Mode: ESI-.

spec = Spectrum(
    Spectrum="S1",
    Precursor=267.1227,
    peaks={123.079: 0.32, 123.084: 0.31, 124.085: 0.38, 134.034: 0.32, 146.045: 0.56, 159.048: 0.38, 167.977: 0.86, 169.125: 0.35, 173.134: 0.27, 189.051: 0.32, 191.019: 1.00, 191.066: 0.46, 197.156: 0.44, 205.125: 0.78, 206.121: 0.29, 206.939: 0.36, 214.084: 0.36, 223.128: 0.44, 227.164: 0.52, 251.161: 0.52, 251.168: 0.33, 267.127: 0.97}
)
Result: No confident formula. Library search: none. tR 384 s. Energy setting: 15.

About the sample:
MS platform: Waters SYNAPT G2-S
